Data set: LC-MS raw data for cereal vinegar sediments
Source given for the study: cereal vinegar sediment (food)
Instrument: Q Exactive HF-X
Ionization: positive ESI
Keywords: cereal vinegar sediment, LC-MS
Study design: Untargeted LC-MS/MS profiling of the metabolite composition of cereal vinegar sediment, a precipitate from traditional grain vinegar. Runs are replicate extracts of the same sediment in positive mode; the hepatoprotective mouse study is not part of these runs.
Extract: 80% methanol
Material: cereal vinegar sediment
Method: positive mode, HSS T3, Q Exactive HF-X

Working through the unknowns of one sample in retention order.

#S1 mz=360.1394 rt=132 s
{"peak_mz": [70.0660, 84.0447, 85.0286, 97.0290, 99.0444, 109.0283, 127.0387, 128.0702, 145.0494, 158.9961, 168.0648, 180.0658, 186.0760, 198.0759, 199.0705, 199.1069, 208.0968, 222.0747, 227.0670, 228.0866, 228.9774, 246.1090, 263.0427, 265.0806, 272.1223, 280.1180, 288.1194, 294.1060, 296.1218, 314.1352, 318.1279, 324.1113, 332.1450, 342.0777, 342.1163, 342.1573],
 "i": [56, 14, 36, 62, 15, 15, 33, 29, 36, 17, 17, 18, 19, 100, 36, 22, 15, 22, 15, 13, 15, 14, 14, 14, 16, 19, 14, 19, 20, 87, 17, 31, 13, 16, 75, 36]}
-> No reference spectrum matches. No confident formula. Neutral losses: CH2O2 to 314.1352. Low-mass fragments fit 99.0444 C5H7O2+, 97.0290 C5H5O2+, 85.0286 C4H5O2+, 84.0447 C4H6NO+, 70.0660 C4H8N+.

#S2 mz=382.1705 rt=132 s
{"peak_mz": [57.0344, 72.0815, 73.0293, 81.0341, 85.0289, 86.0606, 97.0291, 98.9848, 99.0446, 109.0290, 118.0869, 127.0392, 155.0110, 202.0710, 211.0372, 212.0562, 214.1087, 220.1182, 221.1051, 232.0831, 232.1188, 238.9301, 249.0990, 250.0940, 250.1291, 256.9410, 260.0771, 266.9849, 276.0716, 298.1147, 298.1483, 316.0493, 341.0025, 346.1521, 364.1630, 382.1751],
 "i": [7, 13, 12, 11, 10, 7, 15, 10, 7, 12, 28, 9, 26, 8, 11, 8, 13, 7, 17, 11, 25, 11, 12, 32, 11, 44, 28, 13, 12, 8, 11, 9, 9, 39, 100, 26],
 "ion": ["C3H5O+", "C4H10N+", "C3H5O2+", "C5H5O+", "C4H5O2+", "C4H8NO+", "C5H5O2+", "", "C5H7O2+", "C6H5O2+", "C5H12NO2+", "C6H7O3+", "", "C8H12NO5+", "", "", "C10H16NO4+", "C9H18NO5+", "C12H15NO3+•", "C9H14NO6+", "C10H18NO5+", "", "C10H17O7+", "C9H16NO7+", "C10H20NO6+", "", "", "", "", "C10H20NO9+ loss of C5H8O", "", "", "", "C15H24NO8+ loss of 2 H2O", "C15H26NO9+ loss of H2O", "C15H28NO10+ (precursor)"]}
-> Ion formula probably C15H28NO10+.

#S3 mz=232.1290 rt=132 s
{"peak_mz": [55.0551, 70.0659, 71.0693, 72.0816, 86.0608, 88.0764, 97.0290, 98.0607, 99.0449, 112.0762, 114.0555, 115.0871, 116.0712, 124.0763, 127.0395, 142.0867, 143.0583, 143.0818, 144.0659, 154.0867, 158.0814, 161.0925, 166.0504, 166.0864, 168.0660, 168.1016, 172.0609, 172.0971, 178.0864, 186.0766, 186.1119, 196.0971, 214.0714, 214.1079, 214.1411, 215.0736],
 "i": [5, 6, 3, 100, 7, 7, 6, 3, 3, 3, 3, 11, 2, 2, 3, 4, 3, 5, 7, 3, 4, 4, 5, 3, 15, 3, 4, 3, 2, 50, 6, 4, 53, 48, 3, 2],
 "ion": ["C4H7+", "C4H8N+", "", "C4H10N+", "C4H8NO+", "C4H10NO+", "C5H5O2+", "", "", "", "", "C5H11N2O+", "", "", "", "C7H12NO2+ loss of C2H6N2O2", "", "C6H11N2O2+ loss of C3H7NO2", "C6H10NO3+ loss of C3H8N2O", "", "", "", "", "", "C8H10NO3+ loss of CH8N2O", "", "C7H10NO4+ loss of C2H8N2", "", "", "C8H12NO4+ loss of CH6N2", "", "", "", "", "", ""]}
-> Ion C9H18N3O4+, likely [M+H]+ of C9H17N3O4; structure open.

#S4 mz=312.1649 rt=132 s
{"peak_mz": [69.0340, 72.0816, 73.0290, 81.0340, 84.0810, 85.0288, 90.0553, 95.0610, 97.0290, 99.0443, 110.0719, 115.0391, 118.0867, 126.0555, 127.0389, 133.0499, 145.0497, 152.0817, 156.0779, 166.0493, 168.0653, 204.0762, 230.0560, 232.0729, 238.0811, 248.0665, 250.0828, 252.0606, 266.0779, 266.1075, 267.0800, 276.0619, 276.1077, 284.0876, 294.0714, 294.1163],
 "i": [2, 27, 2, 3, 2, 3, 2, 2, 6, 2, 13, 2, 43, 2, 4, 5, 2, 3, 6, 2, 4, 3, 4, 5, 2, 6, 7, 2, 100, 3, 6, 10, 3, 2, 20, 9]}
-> Ion formula probably C12H26NO8+. This spectrum alone may not be enough to confirm it.

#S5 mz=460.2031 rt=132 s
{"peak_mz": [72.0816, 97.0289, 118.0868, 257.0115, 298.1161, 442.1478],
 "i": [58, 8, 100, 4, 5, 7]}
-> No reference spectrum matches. No confident formula. Low-mass fragments fit 118.0868 C5H12NO2+, 97.0289 C5H5O2+, 72.0816 C4H10N+.

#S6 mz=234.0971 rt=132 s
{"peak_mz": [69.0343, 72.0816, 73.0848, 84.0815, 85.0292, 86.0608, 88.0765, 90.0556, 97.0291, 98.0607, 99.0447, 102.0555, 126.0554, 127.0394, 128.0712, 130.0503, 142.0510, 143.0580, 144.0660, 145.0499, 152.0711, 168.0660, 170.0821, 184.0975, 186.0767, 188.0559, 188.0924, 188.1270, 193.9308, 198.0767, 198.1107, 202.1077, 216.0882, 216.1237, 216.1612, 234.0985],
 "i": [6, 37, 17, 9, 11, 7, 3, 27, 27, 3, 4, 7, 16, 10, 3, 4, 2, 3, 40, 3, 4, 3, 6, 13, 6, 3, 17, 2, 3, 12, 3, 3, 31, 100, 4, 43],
 "ion": ["C4H5O+", "C4H10N+", "", "C5H10N+", "C4H5O2+", "C4H8NO+", "", "C3H8NO2+", "C5H5O2+", "", "", "C4H8NO2+", "C6H8NO2+", "C6H7O3+", "", "C5H8NO3+", "", "", "C6H10NO3+ loss of C3H6O3", "", "", "", "C8H12NO3+ loss of CH2O2 + H2O", "", "C8H12NO4+ loss of CH4O2", "", "C8H14NO4+ loss of CH2O2", "", "", "C9H12NO4+ loss of 2 H2O", "", "", "C9H14NO5+ loss of H2O", "", "", "C9H16NO6+ (precursor)"]}
-> The ion is C9H16NO6+.

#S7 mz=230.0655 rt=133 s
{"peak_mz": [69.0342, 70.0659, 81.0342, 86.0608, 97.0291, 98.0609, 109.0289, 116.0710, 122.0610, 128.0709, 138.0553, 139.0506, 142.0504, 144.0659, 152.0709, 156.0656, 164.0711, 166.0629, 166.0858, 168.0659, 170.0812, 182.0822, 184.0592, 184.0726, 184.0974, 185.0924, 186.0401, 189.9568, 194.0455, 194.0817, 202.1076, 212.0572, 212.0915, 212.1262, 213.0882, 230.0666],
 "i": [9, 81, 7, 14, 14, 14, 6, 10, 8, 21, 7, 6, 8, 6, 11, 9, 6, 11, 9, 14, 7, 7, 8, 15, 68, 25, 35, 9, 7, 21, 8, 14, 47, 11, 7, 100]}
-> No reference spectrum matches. No confident formula. Neutral losses: H2O to 212.0572, C2H2O3 to 156.0656. Low-mass fragments fit 168.0659 C8H10NO3+, 152.0709 C8H10NO2+, 144.0659 C6H10NO3+, 142.0504 C6H8NO3+, 139.0506 C6H7N2O2+, 138.0553 C7H8NO2+, 128.0709 C6H10NO2+, 122.0610 C7H8NO+, 116.0710 C5H10NO2+, 109.0289 C6H5O2+, 98.0609 C5H8NO+, 97.0291 C5H5O2+, 86.0608 C4H8NO+, 81.0342 C5H5O+, 70.0659 C4H8N+, 69.0342 C4H5O+.

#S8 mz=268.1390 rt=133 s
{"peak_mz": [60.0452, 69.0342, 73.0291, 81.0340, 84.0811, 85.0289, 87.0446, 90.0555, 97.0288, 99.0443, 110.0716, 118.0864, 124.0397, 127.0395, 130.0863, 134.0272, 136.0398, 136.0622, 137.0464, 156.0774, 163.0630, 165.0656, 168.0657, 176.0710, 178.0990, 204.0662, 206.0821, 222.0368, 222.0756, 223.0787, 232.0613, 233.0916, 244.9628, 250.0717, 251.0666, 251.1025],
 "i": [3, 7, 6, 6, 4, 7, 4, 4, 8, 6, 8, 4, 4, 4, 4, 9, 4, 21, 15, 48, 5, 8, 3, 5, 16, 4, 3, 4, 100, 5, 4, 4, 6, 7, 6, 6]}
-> Ion formula probably C10H22NO7+. This ion alone may not settle the call.

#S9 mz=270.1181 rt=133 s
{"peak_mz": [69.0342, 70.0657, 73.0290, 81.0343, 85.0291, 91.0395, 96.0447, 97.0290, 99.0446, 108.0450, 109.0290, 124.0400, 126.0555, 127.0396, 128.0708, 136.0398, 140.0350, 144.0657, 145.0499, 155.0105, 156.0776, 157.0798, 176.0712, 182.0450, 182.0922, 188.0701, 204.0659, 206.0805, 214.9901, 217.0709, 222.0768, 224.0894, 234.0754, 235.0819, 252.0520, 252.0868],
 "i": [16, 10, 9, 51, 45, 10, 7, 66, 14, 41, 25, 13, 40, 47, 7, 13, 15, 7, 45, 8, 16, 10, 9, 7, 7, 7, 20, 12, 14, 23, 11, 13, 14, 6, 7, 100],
 "ion": ["C4H5O+", "C4H8N+", "C3H5O2+", "C5H5O+", "C4H5O2+", "C3H7O3+", "C5H6NO+", "C5H5O2+", "C5H7O2+", "C6H6NO+", "C6H5O2+", "C6H6NO2+", "C6H8NO2+", "C6H7O3+", "C6H10NO2+", "C7H6NO2+", "C6H6NO3+", "C6H10NO3+", "C6H9O4+", "", "", "", "", "C8H8NO4+ loss of CH12O4", "", "", "", "", "", "C9H13O6+ loss of 2 H2O + NH3", "", "", "", "C9H15O7+ loss of H2O + NH3", "", ""]}
-> The ion is C9H20NO8+. This ion alone may not settle the call.

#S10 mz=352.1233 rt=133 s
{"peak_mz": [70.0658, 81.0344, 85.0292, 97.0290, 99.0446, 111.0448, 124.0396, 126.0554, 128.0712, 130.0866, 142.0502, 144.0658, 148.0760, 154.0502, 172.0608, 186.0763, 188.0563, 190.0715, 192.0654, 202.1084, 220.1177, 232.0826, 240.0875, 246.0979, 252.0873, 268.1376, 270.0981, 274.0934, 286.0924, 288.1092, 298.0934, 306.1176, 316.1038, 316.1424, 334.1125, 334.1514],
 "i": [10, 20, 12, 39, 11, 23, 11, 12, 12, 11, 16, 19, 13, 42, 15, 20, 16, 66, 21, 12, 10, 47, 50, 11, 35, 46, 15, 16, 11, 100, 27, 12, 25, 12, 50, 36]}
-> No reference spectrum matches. No confident formula. Neutral losses: 2 H2O to 316.1038, 3 H2O to 298.0934, CH2O2 + H2O to 288.1092, C6H10O5 to 190.0715. Low-mass fragments fit 154.0502 C7H8NO3+, 144.0658 C6H10NO3+, 142.0502 C6H8NO3+, 130.0866 C6H12NO2+, 128.0712 C6H10NO2+, 126.0554 C6H8NO2+, 124.0396 C6H6NO2+, 111.0448 C6H7O2+, 99.0446 C5H7O2+, 97.0290 C5H5O2+, 85.0292 C4H5O2+, 81.0344 C5H5O+, 70.0658 C4H8N+.

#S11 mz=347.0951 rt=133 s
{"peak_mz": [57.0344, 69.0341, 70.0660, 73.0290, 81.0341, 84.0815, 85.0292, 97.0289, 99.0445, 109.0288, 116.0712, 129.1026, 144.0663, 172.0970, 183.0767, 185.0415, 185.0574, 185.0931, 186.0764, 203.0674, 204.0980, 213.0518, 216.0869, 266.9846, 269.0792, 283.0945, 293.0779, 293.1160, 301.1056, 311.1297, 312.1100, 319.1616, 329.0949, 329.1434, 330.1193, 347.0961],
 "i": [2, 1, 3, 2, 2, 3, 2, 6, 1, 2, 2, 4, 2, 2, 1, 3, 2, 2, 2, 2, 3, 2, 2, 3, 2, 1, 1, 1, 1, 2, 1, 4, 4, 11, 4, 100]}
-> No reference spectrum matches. No confident formula. Low-mass fragments fit 144.0663 C6H10NO3+, 129.1026 C6H13N2O+, 116.0712 C5H10NO2+, 109.0288 C6H5O2+, 99.0445 C5H7O2+, 97.0289 C5H5O2+, 85.0292 C4H5O2+, 84.0815 C5H10N+, 81.0341 C5H5O+, 73.0290 C3H5O2+, 70.0660 C4H8N+, 69.0341 C4H5O+, 57.0344 C3H5O+.

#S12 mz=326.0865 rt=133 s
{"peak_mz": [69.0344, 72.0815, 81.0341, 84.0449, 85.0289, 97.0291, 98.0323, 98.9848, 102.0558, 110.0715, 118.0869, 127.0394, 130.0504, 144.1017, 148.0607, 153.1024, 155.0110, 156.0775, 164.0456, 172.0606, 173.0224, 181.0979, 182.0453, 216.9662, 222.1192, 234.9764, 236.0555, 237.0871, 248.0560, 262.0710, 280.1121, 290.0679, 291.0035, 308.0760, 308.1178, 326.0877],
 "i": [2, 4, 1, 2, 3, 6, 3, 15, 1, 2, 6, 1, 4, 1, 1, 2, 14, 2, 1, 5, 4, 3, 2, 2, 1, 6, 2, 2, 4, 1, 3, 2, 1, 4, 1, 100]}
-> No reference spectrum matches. No confident formula. Neutral losses: 2 H2O to 290.0679. Low-mass fragments fit 164.0456 C7H6N3O2+, 156.0775 C6H10N3O2+, 130.0504 C5H8NO3+, 127.0394 C6H7O3+, 118.0869 C5H12NO2+, 110.0715 C5H8N3+, 102.0558 C4H8NO2+, 97.0291 C5H5O2+, 85.0289 C4H5O2+, 84.0449 C4H6NO+, 81.0341 C5H5O+, 72.0815 C4H10N+, 69.0344 C4H5O+.

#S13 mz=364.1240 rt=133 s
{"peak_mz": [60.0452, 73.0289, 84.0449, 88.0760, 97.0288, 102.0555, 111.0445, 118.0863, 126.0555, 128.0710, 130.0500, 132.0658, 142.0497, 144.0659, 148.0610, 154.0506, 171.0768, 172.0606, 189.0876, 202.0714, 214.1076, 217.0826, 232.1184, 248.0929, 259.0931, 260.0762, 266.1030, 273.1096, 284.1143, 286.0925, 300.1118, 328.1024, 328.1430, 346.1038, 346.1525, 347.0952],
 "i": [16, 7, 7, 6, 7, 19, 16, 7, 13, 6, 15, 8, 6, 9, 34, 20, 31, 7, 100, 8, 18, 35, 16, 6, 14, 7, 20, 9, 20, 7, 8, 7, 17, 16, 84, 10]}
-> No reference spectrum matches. No confident formula. Low-mass fragments fit 171.0768 C7H11N2O3+, 154.0506 C7H8NO3+, 148.0610 C5H10NO4+, 144.0659 C6H10NO3+, 132.0658 C5H10NO3+, 130.0500 C5H8NO3+, 128.0710 C6H10NO2+, 126.0555 C6H8NO2+, 118.0863 C5H12NO2+, 111.0445 C6H7O2+, 102.0555 C4H8NO2+, 97.0288 C5H5O2+, 88.0760 C4H10NO+, 84.0449 C4H6NO+, 73.0289 C3H5O2+, 60.0452 C2H6NO+.

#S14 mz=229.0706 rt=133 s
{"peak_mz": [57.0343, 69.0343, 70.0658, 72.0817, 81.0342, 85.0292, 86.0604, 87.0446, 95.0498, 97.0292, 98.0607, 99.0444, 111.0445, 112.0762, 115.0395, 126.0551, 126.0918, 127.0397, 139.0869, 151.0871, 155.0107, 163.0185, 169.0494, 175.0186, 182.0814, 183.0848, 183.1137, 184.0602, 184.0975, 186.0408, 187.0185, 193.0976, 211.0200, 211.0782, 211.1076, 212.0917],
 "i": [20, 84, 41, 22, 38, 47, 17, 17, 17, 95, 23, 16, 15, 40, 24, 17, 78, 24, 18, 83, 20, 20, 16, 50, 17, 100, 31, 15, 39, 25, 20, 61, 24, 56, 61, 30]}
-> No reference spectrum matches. No confident formula. Neutral losses: C2H4O2 to 169.0494, C5H8O4 to 97.0292. Low-mass fragments fit 127.0397 C6H7O3+, 115.0395 C5H7O3+, 111.0445 C6H7O2+, 99.0444 C5H7O2+, 98.0607 C5H8NO+, 97.0292 C5H5O2+, 95.0498 C6H7O+, 87.0446 C4H7O2+, 86.0604 C4H8NO+, 85.0292 C4H5O2+, 81.0342 C5H5O+, 70.0658 C4H8N+, 69.0343 C4H5O+, 57.0343 C3H5O+.

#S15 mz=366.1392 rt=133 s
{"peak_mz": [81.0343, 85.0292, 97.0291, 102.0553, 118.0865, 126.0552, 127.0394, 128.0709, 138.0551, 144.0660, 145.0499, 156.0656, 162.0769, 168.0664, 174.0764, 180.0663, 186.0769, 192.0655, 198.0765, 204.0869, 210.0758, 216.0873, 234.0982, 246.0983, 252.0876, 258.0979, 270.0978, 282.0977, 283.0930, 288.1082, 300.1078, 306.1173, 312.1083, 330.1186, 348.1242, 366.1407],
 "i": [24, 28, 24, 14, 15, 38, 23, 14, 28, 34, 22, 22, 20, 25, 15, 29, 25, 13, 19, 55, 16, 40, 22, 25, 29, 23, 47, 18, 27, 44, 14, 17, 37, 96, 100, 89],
 "ion": ["C5H5O+", "C4H5O2+", "C5H5O2+", "C4H8NO2+", "C5H12NO2+", "C6H8NO2+", "C6H7O3+", "C6H10NO2+", "C7H8NO2+", "C6H10NO3+", "C6H9O4+", "C7H10NO3+", "C6H12NO4+", "C8H10NO3+", "C7H12NO4+", "C9H10NO3+", "C8H12NO4+", "C10H10NO3+", "C9H12NO4+", "C8H14NO5+", "", "C9H14NO5+", "C9H16NO6+", "C10H16NO6+", "C12H14NO5+", "C11H16NO6+", "C12H16NO6+ loss of C2H8O4", "C13H16NO6+ loss of CH8O4", "", "C12H18NO7+ loss of C2H6O3", "", "", "C14H18NO7+ loss of 3 H2O", "C14H20NO8+ loss of 2 H2O", "", "C14H24NO10+ (precursor)"]}
-> The ion is C14H24NO10+.

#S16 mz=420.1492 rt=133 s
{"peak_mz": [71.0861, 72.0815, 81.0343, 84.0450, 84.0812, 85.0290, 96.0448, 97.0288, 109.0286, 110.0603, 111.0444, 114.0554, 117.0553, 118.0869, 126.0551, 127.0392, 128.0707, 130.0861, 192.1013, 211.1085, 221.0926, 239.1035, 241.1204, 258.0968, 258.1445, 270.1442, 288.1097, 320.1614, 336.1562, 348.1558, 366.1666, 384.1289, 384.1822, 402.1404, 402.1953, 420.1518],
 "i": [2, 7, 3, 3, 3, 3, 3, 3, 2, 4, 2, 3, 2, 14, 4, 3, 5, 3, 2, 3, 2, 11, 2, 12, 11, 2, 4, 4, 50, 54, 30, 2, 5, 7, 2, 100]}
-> Ion formula probably C17H26NO11+. This ion alone may not settle the call. Much of the strong signal is not assigned to this ion.
